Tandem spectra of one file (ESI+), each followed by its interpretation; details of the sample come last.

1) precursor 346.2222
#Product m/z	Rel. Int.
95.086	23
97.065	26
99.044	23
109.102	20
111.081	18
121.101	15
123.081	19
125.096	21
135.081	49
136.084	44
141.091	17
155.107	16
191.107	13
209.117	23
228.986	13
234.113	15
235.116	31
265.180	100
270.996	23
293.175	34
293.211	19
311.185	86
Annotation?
C17H32NO6+; most likely C17H28O6 as [M+NH4]+. No structure assigned. Retention time: 8.1 min.
Peak formulas, by exact mass: 95.086 = C7H11+ | 97.065 = C6H9O+ | 99.044 = C5H7O2+ | 109.102 = C8H13+ | 111.081 = C7H11O+ | 125.096 = C8H13O+ | 135.081 = C9H11O+ | 141.091 = C8H13O2+ | 155.107 = C9H15O2+ | 265.180 = C16H25O3+ (loss of CH7NO3) | 293.175 = C17H25O4+ (loss of 2 H2O + NH3) | 311.185 = C17H27O5+ (loss of H2O + NH3)

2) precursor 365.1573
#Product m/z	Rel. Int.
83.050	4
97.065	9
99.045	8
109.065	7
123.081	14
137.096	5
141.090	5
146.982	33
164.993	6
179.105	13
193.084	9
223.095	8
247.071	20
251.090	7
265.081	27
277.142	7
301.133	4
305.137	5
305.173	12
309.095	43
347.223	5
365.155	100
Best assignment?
Mass differences fit C4H8 to 309.095, C2H4O2 to 305.137. By mass alone: 99.045 C5H7O2+. Retention time: 8.2 min.

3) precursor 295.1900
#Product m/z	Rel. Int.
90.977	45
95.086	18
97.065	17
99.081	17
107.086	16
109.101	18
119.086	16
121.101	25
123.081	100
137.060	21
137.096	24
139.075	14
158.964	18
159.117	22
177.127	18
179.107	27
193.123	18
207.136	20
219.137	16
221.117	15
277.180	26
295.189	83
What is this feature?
Mass differences fit H2O to 277.180. By mass alone: 159.117 C12H15+, 119.086 C9H11+, 109.101 C8H13+, 107.086 C8H11+, 95.086 C7H11+. Retention time: 8.2 min.

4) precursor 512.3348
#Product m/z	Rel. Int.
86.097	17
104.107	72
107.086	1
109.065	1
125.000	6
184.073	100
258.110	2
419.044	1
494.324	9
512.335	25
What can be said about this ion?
A weak lead: LPC 16:0;O, C24H50NO8P, [M+H]+. Retention time: 8.2 min.
Peak formulas, by exact mass: 86.097 = C5H12N+ | 104.107 = C5H14NO+ | 125.000 = C2H6O4P+ | 184.073 = C5H15NO4P+ | 494.324 = C24H49NO7P+ (loss of H2O) | 512.335 = C24H51NO8P+ precursor

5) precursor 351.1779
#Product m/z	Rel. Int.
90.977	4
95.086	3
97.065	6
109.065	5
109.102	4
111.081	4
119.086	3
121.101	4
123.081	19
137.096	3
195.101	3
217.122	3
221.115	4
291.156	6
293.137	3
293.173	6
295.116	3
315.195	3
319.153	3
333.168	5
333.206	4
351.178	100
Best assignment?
Tentative composition C17H28NaO6+. Retention time: 8.2 min.
Peak formulas, by exact mass: 95.086 = C7H11+ | 97.065 = C6H9O+ | 109.065 = C7H9O+ | 109.102 = C8H13+ | 111.081 = C7H11O+ | 119.086 = C9H11+ | 195.101 = C9H16NaO3+ | 217.122 = C14H17O2+ | 221.115 = C11H18NaO3+ | 291.156 = C15H24NaO4+ (loss of C2H4O2) | 293.137 = C14H22NaO5+ (loss of C3H6O) | 293.173 = C15H26NaO4+ (loss of C2H2O2) | 295.116 = C13H20NaO6+ (loss of C4H8) | 319.153 = C16H24NaO5+ (loss of CH4O) | 333.168 = C17H26NaO5+ (loss of H2O) | 351.178 = C17H28NaO6+ precursor

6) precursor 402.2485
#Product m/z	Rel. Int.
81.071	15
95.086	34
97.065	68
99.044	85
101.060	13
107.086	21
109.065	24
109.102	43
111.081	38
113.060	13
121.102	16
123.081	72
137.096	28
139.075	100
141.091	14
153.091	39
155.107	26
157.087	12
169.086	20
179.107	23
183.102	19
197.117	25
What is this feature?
Tentative composition C20H36NO7+. Retention time: 8.3 min.
Peak formulas, by exact mass: 81.071 = C6H9+ | 95.086 = C7H11+ | 97.065 = C6H9O+ | 99.044 = C5H7O2+ | 101.060 = C5H9O2+ | 107.086 = C8H11+ | 109.065 = C7H9O+ | 109.102 = C8H13+ | 111.081 = C7H11O+ | 113.060 = C6H9O2+ | 139.075 = C8H11O2+ | 141.091 = C8H13O2+ | 153.091 = C9H13O2+ | 155.107 = C9H15O2+ | 157.087 = C8H13O3+ | 169.086 = C9H13O3+ | 179.107 = C11H15O2+ | 183.102 = C10H15O3+ | 197.117 = C11H17O3+

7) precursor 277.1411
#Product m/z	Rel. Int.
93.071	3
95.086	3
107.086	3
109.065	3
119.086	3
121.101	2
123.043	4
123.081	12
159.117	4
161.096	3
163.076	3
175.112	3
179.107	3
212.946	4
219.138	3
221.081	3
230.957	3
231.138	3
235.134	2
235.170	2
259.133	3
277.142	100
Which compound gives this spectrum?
C14H22NaO4+; most likely C14H22O4 as [M+Na]+. No structure assigned. Retention time: 8.3 min.
Peak formulas, by exact mass: 93.071 = C7H9+ | 95.086 = C7H11+ | 107.086 = C8H11+ | 109.065 = C7H9O+ | 119.086 = C9H11+ | 123.043 = C5H8NaO2+ | 159.117 = C12H15+ | 161.096 = C11H13O+ | 163.076 = C10H11O2+ | 175.112 = C12H15O+ | 179.107 = C11H15O2+ (loss of C3H7NaO2) | 219.138 = C14H19O2+ (loss of H3NaO2) | 235.134 = C14H19O3+ (loss of H3NaO) | 277.142 = C14H22NaO4+ precursor

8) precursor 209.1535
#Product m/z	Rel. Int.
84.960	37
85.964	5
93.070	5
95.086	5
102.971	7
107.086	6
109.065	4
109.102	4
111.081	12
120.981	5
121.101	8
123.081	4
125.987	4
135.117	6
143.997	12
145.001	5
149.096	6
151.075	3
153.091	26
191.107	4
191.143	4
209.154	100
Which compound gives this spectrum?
Ion formula C13H21O2+; adduct and structure open. A better scan would help confirm this. Retention time: 8.3 min.
Peak formulas, by exact mass: 93.070 = C7H9+ | 95.086 = C7H11+ | 107.086 = C8H11+ | 109.065 = C7H9O+ | 109.102 = C8H13+ | 111.081 = C7H11O+ (loss of C6H10O) | 135.117 = C10H15+ (loss of C3H6O2) | 149.096 = C10H13O+ (loss of C3H8O) | 151.075 = C9H11O2+ (loss of C4H10) | 153.091 = C9H13O2+ (loss of C4H8) | 191.143 = C13H19O+ (loss of H2O) | 209.154 = C13H21O2+ precursor

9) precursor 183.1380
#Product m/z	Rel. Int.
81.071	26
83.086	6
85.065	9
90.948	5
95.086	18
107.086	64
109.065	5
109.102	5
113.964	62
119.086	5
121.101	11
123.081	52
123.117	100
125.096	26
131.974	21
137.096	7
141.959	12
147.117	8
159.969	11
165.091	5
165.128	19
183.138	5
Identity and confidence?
C11H19O2+; most likely C11H18O2 as [M+H]+. No structure assigned. Retention time: 8.3 min.
Candidates for C11H18O2 [M+H]+, with the chance of each: 0.09 CC1(C)CCCC2(C)OC(=O)CC12 | 0.07 6-(3-hexenyl)tetrahydro-2H-pyran-2-one, CCC=CCCC1CCCC(=O)O1 | 0.84 not listed
Peak formulas, by exact mass: 81.071 = C6H9+ | 83.086 = C6H11+ | 85.065 = C5H9O+ (loss of C6H10O) | 95.086 = C7H11+ (loss of C4H8O2) | 107.086 = C8H11+ (loss of C3H8O2) | 109.065 = C7H9O+ (loss of C4H10O) | 109.102 = C8H13+ (loss of C3H6O2) | 119.086 = C9H11+ (loss of C2H8O2) | 123.117 = C9H15+ (loss of C2H4O2) | 125.096 = C8H13O+ (loss of C3H6O) | 147.117 = C11H15+ (loss of 2 H2O) | 165.128 = C11H17O+ (loss of H2O) | 183.138 = C11H19O2+ precursor

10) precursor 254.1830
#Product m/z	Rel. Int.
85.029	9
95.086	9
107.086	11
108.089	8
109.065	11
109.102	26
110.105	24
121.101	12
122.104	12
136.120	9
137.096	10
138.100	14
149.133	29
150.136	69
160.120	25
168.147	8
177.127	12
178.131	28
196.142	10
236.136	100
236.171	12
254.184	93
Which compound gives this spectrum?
Ion formula C15H25O3+; adduct and structure open. What was isolated is the M+1 isotope of that ion. Retention time: 8.3 min.

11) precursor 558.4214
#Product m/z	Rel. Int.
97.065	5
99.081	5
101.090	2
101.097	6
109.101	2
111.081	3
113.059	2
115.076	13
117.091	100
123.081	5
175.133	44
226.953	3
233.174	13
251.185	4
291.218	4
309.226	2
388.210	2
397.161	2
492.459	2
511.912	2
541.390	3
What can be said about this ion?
[M+NH4]+ of C27H56O10; best candidate, uncertain: PPG (9), CC(O)COC(C)COC(C)COC(C)COC(C)COC(C)COC(C)COC(C)COC(C)CO. Likely class: Organooxygen compounds. Retention time: 8.3 min.
Candidates for C27H56O10 [M+NH4]+, with the chance of each: 0.67 PPG (9), CC(O)COC(C)COC(C)COC(C)COC(C)COC(C)COC(C)COC(C)COC(C)CO | 0.33 not listed
Peak formulas, by exact mass: 97.065 = C6H9O+ | 99.081 = C6H11O+ | 101.097 = C6H13O+ | 115.076 = C6H11O2+ | 117.091 = C6H13O2+ | 175.133 = C9H19O3+ | 233.174 = C12H25O4+

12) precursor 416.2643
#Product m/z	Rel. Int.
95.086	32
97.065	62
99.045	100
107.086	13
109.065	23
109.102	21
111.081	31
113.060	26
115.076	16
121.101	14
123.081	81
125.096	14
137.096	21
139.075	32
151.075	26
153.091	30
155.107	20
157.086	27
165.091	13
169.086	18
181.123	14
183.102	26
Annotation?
C21H38NO7+; most likely C21H34O7 as [M+NH4]+. No structure assigned. Retention time: 8.4 min.
Peak formulas, by exact mass: 95.086 = C7H11+ | 97.065 = C6H9O+ | 99.045 = C5H7O2+ | 107.086 = C8H11+ | 109.065 = C7H9O+ | 109.102 = C8H13+ | 111.081 = C7H11O+ | 113.060 = C6H9O2+ | 115.076 = C6H11O2+ | 125.096 = C8H13O+ | 139.075 = C8H11O2+ | 151.075 = C9H11O2+ | 153.091 = C9H13O2+ | 155.107 = C9H15O2+ | 157.086 = C8H13O3+ | 165.091 = C10H13O2+ | 169.086 = C9H13O3+ | 181.123 = C11H17O2+ | 183.102 = C10H15O3+

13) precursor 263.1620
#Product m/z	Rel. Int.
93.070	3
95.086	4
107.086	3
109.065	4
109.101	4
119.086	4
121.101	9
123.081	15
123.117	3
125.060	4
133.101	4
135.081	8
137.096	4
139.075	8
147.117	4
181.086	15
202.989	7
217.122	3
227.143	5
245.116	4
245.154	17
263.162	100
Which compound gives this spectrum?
Tentative composition C11H23N2O5+. The call may need more than this one scan. Retention time: 8.4 min.
Peak formulas, by exact mass: 93.070 = C7H9+ | 95.086 = C7H11+ | 107.086 = C8H11+ | 109.065 = C7H9O+ | 109.101 = C8H13+ | 119.086 = C9H11+ | 123.117 = C9H15+ | 125.060 = C7H9O2+ | 133.101 = C10H13+ | 135.081 = C9H11O+ | 139.075 = C8H11O2+ | 181.086 = C10H13O3+ (loss of CH10N2O2) | 263.162 = C11H23N2O5+ precursor

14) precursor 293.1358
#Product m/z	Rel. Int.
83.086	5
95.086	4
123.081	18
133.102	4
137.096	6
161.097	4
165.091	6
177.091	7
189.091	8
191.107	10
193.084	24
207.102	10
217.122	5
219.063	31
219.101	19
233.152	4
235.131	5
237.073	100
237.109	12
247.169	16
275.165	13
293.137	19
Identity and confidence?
Tentative composition C14H22NaO5+. This ion alone may not settle the call. Retention time: 8.4 min.
Peak formulas, by exact mass: 83.086 = C6H11+ | 95.086 = C7H11+ | 165.091 = C10H13O2+ | 177.091 = C11H13O2+ | 189.091 = C12H13O2+ | 191.107 = C12H15O2+ | 193.084 = C9H14NaO3+ | 207.102 = C12H15O3+ (loss of C2H7NaO2) | 217.122 = C14H17O2+ (loss of H5NaO3) | 219.063 = C10H12NaO4+ (loss of C4H10O) | 235.131 = C12H20NaO3+ (loss of C2H2O2) | 237.073 = C10H14NaO5+ (loss of C4H8) | 293.137 = C14H22NaO5+ precursor

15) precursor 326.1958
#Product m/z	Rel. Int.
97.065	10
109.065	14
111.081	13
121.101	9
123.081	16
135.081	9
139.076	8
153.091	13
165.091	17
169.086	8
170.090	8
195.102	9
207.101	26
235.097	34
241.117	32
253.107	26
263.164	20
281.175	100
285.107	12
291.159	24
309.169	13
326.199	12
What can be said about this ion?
Tentative composition C17H28NO5+. Retention time: 8.4 min.
Peak formulas, by exact mass: 97.065 = C6H9O+ | 109.065 = C7H9O+ | 111.081 = C7H11O+ | 135.081 = C9H11O+ | 139.076 = C8H11O2+ | 153.091 = C9H13O2+ | 165.091 = C10H13O2+ | 169.086 = C9H13O3+ | 195.102 = C11H15O3+ | 207.101 = C12H15O3+ | 253.107 = C13H17O5+ (loss of C4H11N) | 263.164 = C16H23O3+ (loss of CH5NO2) | 281.175 = C16H25O4+ (loss of CH3NO) | 291.159 = C17H23O4+ (loss of H2O + NH3) | 309.169 = C17H25O5+ (loss of NH3) | 326.199 = C17H28NO5+ precursor

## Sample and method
Acquired on: Q Exactive
Run type: blank
Method: IODA acquisition, positive mode
Project: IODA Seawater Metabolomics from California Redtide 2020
